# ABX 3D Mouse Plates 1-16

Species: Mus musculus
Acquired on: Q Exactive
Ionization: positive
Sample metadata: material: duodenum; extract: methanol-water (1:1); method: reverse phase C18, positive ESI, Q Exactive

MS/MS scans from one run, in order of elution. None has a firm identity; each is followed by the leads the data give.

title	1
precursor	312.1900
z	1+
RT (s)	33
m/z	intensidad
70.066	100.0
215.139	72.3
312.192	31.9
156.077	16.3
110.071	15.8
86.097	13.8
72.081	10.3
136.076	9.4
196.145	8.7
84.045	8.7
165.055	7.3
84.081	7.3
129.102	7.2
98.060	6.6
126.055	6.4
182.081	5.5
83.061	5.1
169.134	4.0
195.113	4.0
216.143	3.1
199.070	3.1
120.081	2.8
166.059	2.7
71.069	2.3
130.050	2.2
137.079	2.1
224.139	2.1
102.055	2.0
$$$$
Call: C15H26N3O4+; most likely C15H25N3O4 as [M+H]+. No structure assigned. Estimated probability 0.76.
Assigned peaks: 70.066 C4H8N+ | 72.081 C4H10N+ | 83.061 C4H7N2+ | 84.045 C4H6NO+ | 84.081 C5H10N+ | 86.097 C5H12N+ | 98.060 C5H8NO+ | 110.071 C5H8N3+ | 126.055 C6H8NO2+ | 136.076 C8H10NO+ | 156.077 C6H10N3O2+ | 165.055 C9H9O3+ | 169.134 C9H17N2O+ | 182.081 C9H12NO3+ | 196.145 C10H18N3O+ | 215.139 C10H19N2O3+ (C5H7NO lost) | 312.192 precursor

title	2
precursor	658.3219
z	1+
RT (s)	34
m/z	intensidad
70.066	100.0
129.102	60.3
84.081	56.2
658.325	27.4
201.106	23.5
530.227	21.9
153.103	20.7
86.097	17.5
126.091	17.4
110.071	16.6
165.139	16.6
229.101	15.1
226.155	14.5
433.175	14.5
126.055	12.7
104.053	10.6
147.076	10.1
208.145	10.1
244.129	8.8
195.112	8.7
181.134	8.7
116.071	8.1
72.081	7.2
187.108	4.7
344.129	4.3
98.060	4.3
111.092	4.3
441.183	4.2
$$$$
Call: C28H48N7O9S+; most likely C28H47N7O9S as [M+H]+. No structure assigned. Estimated probability 0.79.
Structure candidates for C28H47N7O9S [M+H]+, most likely first: CSCCC(NC(=O)C1CCCN1C(=O)C1CCCN1C(=O)C(N)CCCCN)C(=O)NC(CC(=O)O)C(=O)NC(C)C(=O)O (in silico), p=15% | not listed, p=85%
Assigned peaks: 70.066 C4H8N+ | 72.081 C4H10N+ | 84.081 C5H10N+ | 86.097 C5H12N+ | 98.060 C5H8NO+ | 104.053 C4H10NS+ | 110.071 C5H8N3+ | 111.092 C6H11N2+ | 116.071 C5H10NO2+ | 126.055 C6H8NO2+ | 126.091 C7H12NO+ | 147.076 C5H11N2O3+ | 153.103 C8H13N2O+ | 165.139 C10H17N2+ | 181.134 C10H17N2O+ | 187.108 C8H15N2O3+ | 195.112 C10H15N2O2+ | 201.106 C9H17N2OS+ | 208.145 C11H18N3O+ | 226.155 C11H20N3O2+ | 244.129 C10H18N3O4+ | 530.227 C22H36N5O8S+ | 658.325 precursor

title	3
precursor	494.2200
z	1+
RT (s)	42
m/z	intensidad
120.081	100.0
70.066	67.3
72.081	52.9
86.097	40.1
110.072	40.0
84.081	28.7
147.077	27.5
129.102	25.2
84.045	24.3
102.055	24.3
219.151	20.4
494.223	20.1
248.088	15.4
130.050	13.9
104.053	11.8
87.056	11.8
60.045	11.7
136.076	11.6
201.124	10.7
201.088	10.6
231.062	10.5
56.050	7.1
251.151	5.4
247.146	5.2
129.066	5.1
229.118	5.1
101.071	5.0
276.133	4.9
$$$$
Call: C20H33N5NaO8+; most likely C20H33N5O8 as [M+Na]+. No structure assigned. Likely class: Polypeptides. Another ion of the same compound would help confirm this. Estimated probability 0.87.
Assigned peaks: 56.050 C3H6N+ | 60.045 C2H6NO+ | 70.066 C4H8N+ | 72.081 C4H10N+ | 84.045 C4H6NO+ | 84.081 C5H10N+ | 86.097 C5H12N+ | 87.056 C3H7N2O+ | 101.071 C4H9N2O+ | 102.055 C4H8NO2+ | 110.072 C5H8N3+ | 120.081 C8H10N+ | 129.066 C5H9N2O2+ | 130.050 C5H8NO3+ | 136.076 C8H10NO+ | 147.077 C5H11N2O3+ | 201.088 C8H13N2O4+ | 201.124 C9H17N2O3+ | 219.151 C13H19N2O+ | 229.118 C10H17N2O4+ | 231.062 C8H11N2O6+ | 248.088 C8H14N3O6+ | 251.151 C12H19N4O2+ | 494.223 precursor

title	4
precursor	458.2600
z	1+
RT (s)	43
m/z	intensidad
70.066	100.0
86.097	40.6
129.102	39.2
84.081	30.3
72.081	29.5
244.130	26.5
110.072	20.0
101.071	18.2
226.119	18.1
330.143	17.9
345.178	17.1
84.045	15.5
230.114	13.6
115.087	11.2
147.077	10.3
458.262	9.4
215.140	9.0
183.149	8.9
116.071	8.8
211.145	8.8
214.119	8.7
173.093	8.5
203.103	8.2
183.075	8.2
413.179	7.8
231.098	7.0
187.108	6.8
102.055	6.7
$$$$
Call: C20H36N5O7+; most likely C20H35N5O7 as [M+H]+. No structure assigned. Likely class: Polypeptides. Estimated probability 0.85.
Assigned peaks: 70.066 C4H8N+ | 72.081 C4H10N+ | 84.045 C4H6NO+ | 84.081 C5H10N+ | 86.097 C5H12N+ | 101.071 C4H9N2O+ | 102.055 C4H8NO2+ | 110.072 C5H8N3+ | 115.087 C5H11N2O+ | 116.071 C5H10NO2+ | 147.077 C5H11N2O3+ | 173.093 C7H13N2O3+ | 183.149 C10H19N2O+ | 187.108 C8H15N2O3+ | 203.103 C8H15N2O4+ | 211.145 C11H19N2O2+ | 214.119 C9H16N3O3+ | 215.140 C10H19N2O3+ | 226.119 C10H16N3O3+ | 230.114 C9H16N3O4+ | 231.098 C9H15N2O5+ | 244.130 C10H18N3O4+ | 345.178 C14H25N4O6+ | 458.262 precursor

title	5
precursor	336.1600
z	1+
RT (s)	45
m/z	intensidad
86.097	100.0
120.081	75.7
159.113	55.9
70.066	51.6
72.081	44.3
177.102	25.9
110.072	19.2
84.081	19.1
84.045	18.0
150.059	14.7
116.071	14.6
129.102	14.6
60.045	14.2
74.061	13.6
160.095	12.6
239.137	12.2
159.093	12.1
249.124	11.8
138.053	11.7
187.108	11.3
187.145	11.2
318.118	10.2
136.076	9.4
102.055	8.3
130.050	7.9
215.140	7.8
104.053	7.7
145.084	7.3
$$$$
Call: C13H26N3O5S+; most likely C13H25N3O5S as [M+H]+. No structure assigned. This scan alone may not settle the call. Estimated probability 0.74.
Structure candidates for C13H25N3O5S [M+H]+, most likely first: Val-Ser-Met, CSCCC(NC(=O)C(CO)NC(=O)C(N)C(C)C)C(=O)O, p=35% | not listed, p=65%
Assigned peaks: 60.045 C2H6NO+ | 70.066 C4H8N+ | 72.081 C4H10N+ | 74.061 C3H8NO+ | 84.045 C4H6NO+ | 84.081 C5H10N+ | 86.097 C5H12N+ | 102.055 C4H8NO2+ | 104.053 C4H10NS+ | 110.072 C5H8N3+ | 116.071 C5H10NO2+ | 120.081 C8H10N+ | 130.050 C5H8NO3+ | 136.076 C8H10NO+ | 150.059 C5H12NO2S+ | 159.093 C10H11N2+ | 159.113 C7H15N2O2+ | 177.102 C10H13N2O+ | 187.108 C8H15N2O3+ | 187.145 C9H19N2O2+ | 215.140 C10H19N2O3+ | 249.124 C13H17N2O3+ (H9NO2S lost)

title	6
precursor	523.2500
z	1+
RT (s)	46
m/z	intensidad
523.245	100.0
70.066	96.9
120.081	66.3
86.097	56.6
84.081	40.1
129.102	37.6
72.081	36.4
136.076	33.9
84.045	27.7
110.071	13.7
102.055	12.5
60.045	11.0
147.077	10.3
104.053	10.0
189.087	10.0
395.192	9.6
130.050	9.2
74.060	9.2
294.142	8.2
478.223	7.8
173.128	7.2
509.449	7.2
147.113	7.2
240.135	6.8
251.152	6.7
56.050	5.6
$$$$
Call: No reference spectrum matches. Candidate ion formulas, none certain: C22H39N2O12+ (87% of fragment height). Fragments with one fitting formula: 147.113 C6H15N2O2+, 147.077 C5H11N2O3+, 136.076 C8H10NO+, 130.050 C5H8NO3+, 120.081 C8H10N+, 110.071 C5H8N3+, 102.055 C4H8NO2+, 86.097 C5H12N+, 84.081 C5H10N+, 84.045 C4H6NO+, 74.060 C3H8NO+, 72.081 C4H10N+, 70.066 C4H8N+, 60.045 C2H6NO+, 56.050 C3H6N+. Commonly read as 136.076 (tyrosine immonium), 120.081 (phenylalanine immonium), 86.097 (leucine or isoleucine immonium), though other structures fit.

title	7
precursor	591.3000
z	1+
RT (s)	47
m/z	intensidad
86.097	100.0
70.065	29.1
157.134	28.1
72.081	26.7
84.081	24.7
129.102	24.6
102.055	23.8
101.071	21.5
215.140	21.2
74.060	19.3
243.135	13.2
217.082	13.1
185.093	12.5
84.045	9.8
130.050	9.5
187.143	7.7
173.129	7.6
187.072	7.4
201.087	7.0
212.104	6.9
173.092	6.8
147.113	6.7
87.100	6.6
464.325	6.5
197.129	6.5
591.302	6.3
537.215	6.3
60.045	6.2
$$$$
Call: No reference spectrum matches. Candidate ion formulas, none certain: C24H43N6O11+ (100% of fragment height). Fragments with one fitting formula: 173.129 C8H17N2O2+, 157.134 C8H17N2O+, 147.113 C6H15N2O2+, 130.050 C5H8NO3+, 102.055 C4H8NO2+, 101.071 C4H9N2O+, 86.097 C5H12N+, 84.081 C5H10N+, 84.045 C4H6NO+, 74.060 C3H8NO+, 72.081 C4H10N+, 70.065 C4H8N+, 60.045 C2H6NO+. Commonly read as 86.097 (leucine or isoleucine immonium), 84.081 (lysine or pipecolate immonium), 70.065 (proline immonium), though other structures fit.

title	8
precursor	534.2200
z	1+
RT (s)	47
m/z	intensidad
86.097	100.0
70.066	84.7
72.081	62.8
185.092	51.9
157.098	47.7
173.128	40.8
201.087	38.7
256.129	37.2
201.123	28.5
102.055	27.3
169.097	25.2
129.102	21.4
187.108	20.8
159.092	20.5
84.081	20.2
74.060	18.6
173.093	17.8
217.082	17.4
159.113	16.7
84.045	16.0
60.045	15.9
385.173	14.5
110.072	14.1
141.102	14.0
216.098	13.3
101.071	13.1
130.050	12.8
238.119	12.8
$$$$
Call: Tentative composition C24H32N5O9+. Another ion of the same compound would help confirm this. Estimated probability 0.63.
Assigned peaks: 60.045 C2H6NO+ | 70.066 C4H8N+ | 72.081 C4H10N+ | 74.060 C3H8NO+ | 84.045 C4H6NO+ | 84.081 C5H10N+ | 86.097 C5H12N+ | 101.071 C4H9N2O+ | 102.055 C4H8NO2+ | 110.072 C5H8N3+ | 130.050 C5H8NO3+ | 141.102 C7H13N2O+ | 157.098 C7H13N2O2+ | 159.092 C10H11N2+ | 159.113 C7H15N2O2+ | 169.097 C8H13N2O2+ | 173.093 C7H13N2O3+ | 173.128 C8H17N2O2+ | 185.092 C8H13N2O3+ | 187.108 C8H15N2O3+ | 201.087 C8H13N2O4+ | 201.123 C9H17N2O3+ | 216.098 C8H14N3O4+ | 217.082 C8H13N2O5+ | 238.119 C11H16N3O3+ | 256.129 C11H18N3O4+ | 385.173 C16H25N4O7+

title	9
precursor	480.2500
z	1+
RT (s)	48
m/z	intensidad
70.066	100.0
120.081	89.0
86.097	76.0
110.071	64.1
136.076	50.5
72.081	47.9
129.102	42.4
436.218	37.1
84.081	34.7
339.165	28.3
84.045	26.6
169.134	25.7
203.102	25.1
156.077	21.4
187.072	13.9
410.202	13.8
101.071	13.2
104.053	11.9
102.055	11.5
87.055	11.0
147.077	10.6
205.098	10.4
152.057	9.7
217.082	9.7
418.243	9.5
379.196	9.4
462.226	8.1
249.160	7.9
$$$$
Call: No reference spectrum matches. Candidate ion formulas, none certain: C27H34N3O5+ (84% of fragment height). Fragments with one fitting formula: 169.134 C9H17N2O+, 156.077 C6H10N3O2+, 147.077 C5H11N2O3+, 136.076 C8H10NO+, 120.081 C8H10N+, 110.071 C5H8N3+, 102.055 C4H8NO2+, 101.071 C4H9N2O+, 87.055 C3H7N2O+, 86.097 C5H12N+, 84.081 C5H10N+, 84.045 C4H6NO+, 72.081 C4H10N+, 70.066 C4H8N+. Commonly read as 136.076 (tyrosine immonium), 120.081 (phenylalanine immonium), 110.071 (histidine immonium), though other structures fit.

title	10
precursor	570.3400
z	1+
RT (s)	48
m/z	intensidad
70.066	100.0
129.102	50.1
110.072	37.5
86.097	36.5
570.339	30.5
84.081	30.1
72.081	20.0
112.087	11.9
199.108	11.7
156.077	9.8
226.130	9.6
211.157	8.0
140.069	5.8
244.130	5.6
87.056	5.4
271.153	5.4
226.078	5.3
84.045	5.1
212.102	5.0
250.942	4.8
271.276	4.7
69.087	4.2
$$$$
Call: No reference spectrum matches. Formula: undetermined. Fragments with one fitting formula: 112.087 C5H10N3+, 110.072 C5H8N3+, 87.056 C3H7N2O+, 86.097 C5H12N+, 84.081 C5H10N+, 84.045 C4H6NO+, 72.081 C4H10N+, 70.066 C4H8N+. Commonly read as 110.072 (histidine immonium), 86.097 (leucine or isoleucine immonium), 84.081 (lysine or pipecolate immonium), though other structures fit.

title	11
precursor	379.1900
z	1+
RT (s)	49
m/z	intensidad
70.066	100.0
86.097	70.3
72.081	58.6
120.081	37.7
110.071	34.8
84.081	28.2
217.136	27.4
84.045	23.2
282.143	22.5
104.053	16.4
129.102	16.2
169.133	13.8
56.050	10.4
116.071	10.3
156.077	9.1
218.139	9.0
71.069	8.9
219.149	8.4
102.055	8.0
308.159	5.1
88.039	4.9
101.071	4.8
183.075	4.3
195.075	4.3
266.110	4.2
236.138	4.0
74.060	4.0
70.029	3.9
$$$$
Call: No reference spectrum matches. Formula: undetermined. Fragments with one fitting formula: 156.077 C6H10N3O2+, 120.081 C8H10N+, 116.071 C5H10NO2+, 110.071 C5H8N3+, 102.055 C4H8NO2+, 86.097 C5H12N+, 84.081 C5H10N+, 84.045 C4H6NO+, 72.081 C4H10N+, 70.066 C4H8N+, 56.050 C3H6N+. Commonly read as 120.081 (phenylalanine immonium), 110.071 (histidine immonium), 86.097 (leucine or isoleucine immonium), though other structures fit.

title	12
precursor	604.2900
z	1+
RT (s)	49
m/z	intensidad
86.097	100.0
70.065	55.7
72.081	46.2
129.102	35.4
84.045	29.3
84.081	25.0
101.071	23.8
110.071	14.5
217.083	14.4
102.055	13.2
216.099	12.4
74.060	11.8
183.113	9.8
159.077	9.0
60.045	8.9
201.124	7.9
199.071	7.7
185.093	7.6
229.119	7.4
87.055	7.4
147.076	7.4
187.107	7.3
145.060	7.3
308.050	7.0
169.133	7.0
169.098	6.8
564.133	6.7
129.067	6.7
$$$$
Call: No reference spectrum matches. Formula: undetermined. Fragments with one fitting formula: 159.077 C6H11N2O3+, 147.076 C5H11N2O3+, 110.071 C5H8N3+, 102.055 C4H8NO2+, 101.071 C4H9N2O+, 87.055 C3H7N2O+, 86.097 C5H12N+, 84.081 C5H10N+, 84.045 C4H6NO+, 74.060 C3H8NO+, 72.081 C4H10N+, 70.065 C4H8N+, 60.045 C2H6NO+. Commonly read as 86.097 (leucine or isoleucine immonium), 84.081 (lysine or pipecolate immonium), 84.045 (glutamate or glutamine fragment), though other structures fit.

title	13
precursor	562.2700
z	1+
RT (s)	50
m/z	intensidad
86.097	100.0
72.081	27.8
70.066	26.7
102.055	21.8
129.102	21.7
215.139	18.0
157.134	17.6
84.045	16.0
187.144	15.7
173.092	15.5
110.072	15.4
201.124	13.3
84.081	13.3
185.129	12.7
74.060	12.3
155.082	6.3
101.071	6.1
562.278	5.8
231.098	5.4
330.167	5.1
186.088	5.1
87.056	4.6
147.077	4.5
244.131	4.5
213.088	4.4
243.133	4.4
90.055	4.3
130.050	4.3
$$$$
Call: Tentative composition C23H40N5O11+. Another ion of the same compound would help confirm this. Estimated probability 0.81.
Assigned peaks: 70.066 C4H8N+ | 72.081 C4H10N+ | 74.060 C3H8NO+ | 84.045 C4H6NO+ | 84.081 C5H10N+ | 86.097 C5H12N+ | 87.056 C3H7N2O+ | 90.055 C3H8NO2+ | 101.071 C4H9N2O+ | 102.055 C4H8NO2+ | 110.072 C5H8N3+ | 130.050 C5H8NO3+ | 147.077 C5H11N2O3+ | 155.082 C7H11N2O2+ | 157.134 C8H17N2O+ | 173.092 C7H13N2O3+ | 185.129 C9H17N2O2+ | 186.088 C7H12N3O3+ | 187.144 C9H19N2O2+ | 201.124 C9H17N2O3+ | 213.088 C9H13N2O4+ | 215.139 C10H19N2O3+ | 231.098 C9H15N2O5+ | 330.167 C14H24N3O6+ | 562.278 precursor

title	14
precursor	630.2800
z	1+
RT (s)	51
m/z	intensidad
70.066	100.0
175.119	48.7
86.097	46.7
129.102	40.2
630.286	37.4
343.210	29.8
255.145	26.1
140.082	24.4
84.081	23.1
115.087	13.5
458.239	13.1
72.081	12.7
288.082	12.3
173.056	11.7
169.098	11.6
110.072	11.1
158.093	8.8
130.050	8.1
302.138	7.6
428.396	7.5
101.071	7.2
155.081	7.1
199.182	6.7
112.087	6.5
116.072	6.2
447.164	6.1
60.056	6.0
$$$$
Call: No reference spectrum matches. Formula: undetermined. Fragments with one fitting formula: 173.056 C6H9N2O4+, 140.082 C6H10N3O+, 130.050 C5H8NO3+, 115.087 C5H11N2O+, 112.087 C5H10N3+, 110.072 C5H8N3+, 101.071 C4H9N2O+, 86.097 C5H12N+, 84.081 C5H10N+, 72.081 C4H10N+, 70.066 C4H8N+. Commonly read as 86.097 (leucine or isoleucine immonium), 84.081 (lysine or pipecolate immonium), 70.066 (proline immonium), though other structures fit.

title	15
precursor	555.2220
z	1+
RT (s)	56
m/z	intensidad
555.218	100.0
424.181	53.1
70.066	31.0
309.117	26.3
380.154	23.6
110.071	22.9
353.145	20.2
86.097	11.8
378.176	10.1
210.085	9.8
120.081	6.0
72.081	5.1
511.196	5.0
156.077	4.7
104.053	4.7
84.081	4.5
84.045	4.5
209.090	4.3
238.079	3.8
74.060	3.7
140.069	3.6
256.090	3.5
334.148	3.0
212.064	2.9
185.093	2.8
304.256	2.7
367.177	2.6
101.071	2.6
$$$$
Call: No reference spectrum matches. Formula: undetermined. Fragments with one fitting formula: 156.077 C6H10N3O2+, 120.081 C8H10N+, 110.071 C5H8N3+, 86.097 C5H12N+, 84.081 C5H10N+, 84.045 C4H6NO+, 74.060 C3H8NO+, 72.081 C4H10N+, 70.066 C4H8N+. Commonly read as 110.071 (histidine immonium), 86.097 (leucine or isoleucine immonium), 70.066 (proline immonium), though other structures fit.
